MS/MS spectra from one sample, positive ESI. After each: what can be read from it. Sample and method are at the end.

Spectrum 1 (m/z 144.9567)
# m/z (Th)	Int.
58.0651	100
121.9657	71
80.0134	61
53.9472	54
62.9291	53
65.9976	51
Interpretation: Reads as inorganic or metal-containing ion. This scan alone may not settle the call. The spectrum may be mixed. Elutes at 423 s. CE 50.

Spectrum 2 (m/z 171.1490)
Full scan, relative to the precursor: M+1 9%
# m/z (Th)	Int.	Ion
46.0651	100	C2H8N+
72.0444	90	C3H6NO+ (C6H13N lost)
89.0707	62	C3H9N2O+ (C6H10 lost)
171.1493	53	C9H19N2O+ (precursor)
83.0857	34	C6H11+ (*C1CCCCC1)
114.9079	25
147.1285	25
44.0581	23
Interpretation: Likely 3-Cyclohexyl-1,1-dimethylurea, CN(C)C(=O)NC1CCCCC1 (C9H18N2O, [M+H]+). Class: Organic carbonic acids and derivatives. Elutes at 424 s. CE 50.
Structure candidates for C9H18N2O [M+H]+, most likely first: 3-Cyclohexyl-1,1-dimethylurea, CN(C)C(=O)NC1CCCCC1 (0.89); something else (0.11)

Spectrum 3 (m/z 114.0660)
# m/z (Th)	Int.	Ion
114.0659	100	C4H8N3O+ (precursor)
44.0494	86	C2H6N+ (C2H2N2O lost)
72.0808	18
Interpretation: Likely Creatinine, CN1CC(=O)NC1=N (C4H7N3O, [M+H]+). Elutes at 424 s. CE 50.
Structure candidates for C4H7N3O [M+H]+, most likely first: Creatinine, CN1CC(=O)NC1=N (0.86); something else (0.14)

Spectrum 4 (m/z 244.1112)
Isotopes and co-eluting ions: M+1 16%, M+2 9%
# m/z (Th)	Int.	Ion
141.0480	100	C6H9N2S+
126.0250	43	C5H6N2S+•
68.0658	14
87.1112	13
157.0391	13
Interpretation: Ion C10H18N3O2S+, likely [M+H]+ of C10H17N3O2S; structure open. Elutes at 424 s. CE 50.
Structure candidates for C10H17N3O2S [M+H]+, most likely first: S-methyl-ergothioneine, CSc1ncc(CC(C(=O)[O-])[N+](C)(C)C)[nH]1 (0.48); something else (0.52)

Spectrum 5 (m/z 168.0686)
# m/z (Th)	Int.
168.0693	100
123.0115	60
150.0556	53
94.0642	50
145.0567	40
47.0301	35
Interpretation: The ion is C5H14NO3S+. This scan alone may not settle the call. The spectrum may be mixed. Elutes at 424 s. CE 50.

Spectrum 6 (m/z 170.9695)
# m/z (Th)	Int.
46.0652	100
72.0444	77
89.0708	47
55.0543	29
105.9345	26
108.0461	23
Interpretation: Unassigned. The spectrum may be mixed. Elutes at 425 s. CE 50.

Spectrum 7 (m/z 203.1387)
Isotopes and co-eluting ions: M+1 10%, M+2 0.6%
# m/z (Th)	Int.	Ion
100.0755	100	C5H10NO+
203.1386	16	C9H19N2O3+ (precursor)
126.0913	12	C7H12NO+ (C2H7NO2 lost)
72.0442	7	C3H6NO+
58.0652	3
98.0602	3
125.1079	2
Interpretation: Tentatively N-Acetylisoputreanine, CC(=O)NCCCNCCCC(=O)O (C9H18N2O3, [M+H]+). Class: Carboxylic acids and derivatives. Elutes at 426 s. CE 50.
Structure candidates for C9H18N2O3 [M+H]+, most likely first: N-Acetylisoputreanine, CC(=O)NCCCNCCCC(=O)O (0.68); something else (0.32)

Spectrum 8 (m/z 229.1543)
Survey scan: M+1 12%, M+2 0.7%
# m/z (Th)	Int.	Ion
229.1545	100	C11H21N2O3+ (precursor)
70.0650	56	C4H8N+
142.0862	44	C7H12NO2+ (C4H9NO lost)
60.0808	11	C3H10N+
58.0651	9	C3H8N+
114.0551	6	C5H8NO2+
124.0757	4	C7H10NO+
59.0729	3
114.0905	2
75.0982	1
Interpretation: Tentatively Tmap, CC(C(=O)N1CCCC1C(=O)[O-])[N+](C)(C)C (C11H21N2O3, [M]+). Class: Carboxylic acids and derivatives. Elutes at 426 s. CE 50.
Structure candidates for C11H20N2O3 [M]+, most likely first: Tmap, CC(C(=O)N1CCCC1C(=O)[O-])[N+](C)(C)C (0.70); something else (0.30)

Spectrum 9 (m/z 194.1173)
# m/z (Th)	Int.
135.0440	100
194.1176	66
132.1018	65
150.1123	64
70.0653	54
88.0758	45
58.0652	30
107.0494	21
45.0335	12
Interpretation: Precursor loses C3H9N to 135.0440. The spectrum may be mixed. Elutes at 426 s. CE 50.

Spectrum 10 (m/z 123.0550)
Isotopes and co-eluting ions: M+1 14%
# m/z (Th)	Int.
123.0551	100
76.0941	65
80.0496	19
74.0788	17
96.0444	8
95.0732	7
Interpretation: Tentative composition C6H7N2O+. May be an in-source fragment. Elutes at 426 s. CE 50.

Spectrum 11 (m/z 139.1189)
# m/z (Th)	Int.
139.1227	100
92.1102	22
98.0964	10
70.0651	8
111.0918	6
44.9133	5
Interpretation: Not annotated. The spectrum may be mixed. Elutes at 426 s. CE 50.

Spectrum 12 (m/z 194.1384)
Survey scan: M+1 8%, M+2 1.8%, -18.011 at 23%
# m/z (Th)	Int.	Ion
194.1390	100	C8H20NO4+ (precursor)
135.0439	90
150.1124	36	C6H16NO3+ (C2H4O lost)
70.0654	32	C4H8N+
107.0495	26
132.1016	25	C6H14NO2+ (C2H6O2 lost)
58.0651	24	C3H8N+
88.0757	16	C4H10NO+
114.0907	11	C6H12NO+ (C2H8O3 lost)
152.9577	10
Interpretation: The ion is C8H20NO4+. Elutes at 427 s. CE 50.

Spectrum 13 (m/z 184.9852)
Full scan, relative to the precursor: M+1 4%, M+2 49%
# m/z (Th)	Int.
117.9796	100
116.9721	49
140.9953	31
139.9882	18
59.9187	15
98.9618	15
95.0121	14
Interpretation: Reads as inorganic or metal-containing ion. Elutes at 427 s. CE 50.

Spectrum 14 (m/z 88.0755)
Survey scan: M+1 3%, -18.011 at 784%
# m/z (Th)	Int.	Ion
88.0756	100	C4H10NO+ (precursor)
70.0651	73	C4H8N+ (H2O lost)
43.0179	35	C2H3O+ (C2H7N lost)
45.9607	9
Interpretation: Ion C4H10NO+, likely [M+H]+ of C4H9NO; structure open. Elutes at 427 s. CE 50.
Structure candidates for C4H9NO [M+H]+, most likely first: 3-aminobut-3-en-2-ol, C=C(N)C(C)O (0.10); 2-(1-Aziridinyl)ethanol, OCCN1CC1 (0.05); (1-methylaziridin-2-yl)methanol, CN1CC1CO (0.03); something else (0.82)

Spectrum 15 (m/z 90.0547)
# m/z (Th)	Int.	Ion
44.0494	100	C2H6N+ (CH2O2 lost)
72.0807	42
90.0549	11	C3H8NO2+ (precursor)
Interpretation: Tentatively Alanine, CC(N)C(=O)O (C3H7NO2, [M+H]+). Class: Carboxylic acids and derivatives. Elutes at 427 s. CE 50.
Structure candidates for C3H7NO2 [M+H]+, most likely first: Alanine, CC(N)C(=O)O (0.51); Sarcosine, CNCC(=O)O (0.13); something else (0.36)

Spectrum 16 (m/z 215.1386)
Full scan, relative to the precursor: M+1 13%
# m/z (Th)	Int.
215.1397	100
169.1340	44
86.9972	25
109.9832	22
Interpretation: Tentative composition C10H19N2O3+. Elutes at 427 s. CE 50.

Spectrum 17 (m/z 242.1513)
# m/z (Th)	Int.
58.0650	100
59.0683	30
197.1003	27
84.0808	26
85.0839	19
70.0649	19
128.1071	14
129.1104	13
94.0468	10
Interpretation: Unknown. The spectrum may be mixed. Elutes at 427 s. CE 50.

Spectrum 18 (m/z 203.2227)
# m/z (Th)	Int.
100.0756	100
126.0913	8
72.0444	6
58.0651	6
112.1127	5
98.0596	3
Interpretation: Tentative composition C10H27N4+. The spectrum may be mixed. Elutes at 427 s. CE 50.

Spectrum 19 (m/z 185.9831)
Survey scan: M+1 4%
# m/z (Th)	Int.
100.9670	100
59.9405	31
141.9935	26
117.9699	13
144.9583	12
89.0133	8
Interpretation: Reads as inorganic or metal-containing ion. Elutes at 428 s. CE 50.

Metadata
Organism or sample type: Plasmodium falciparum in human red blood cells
MS platform: Thermo Orbitrap Exploris 240
This injection: time: 12 h; dose: 41 µM; health: infected; strain: PfD7-GFP; material: red blood cells; chromatography: HILIC; Atlantis Premier BEH Z-HILIC (100 x 2.1mm, 1.7um)
Data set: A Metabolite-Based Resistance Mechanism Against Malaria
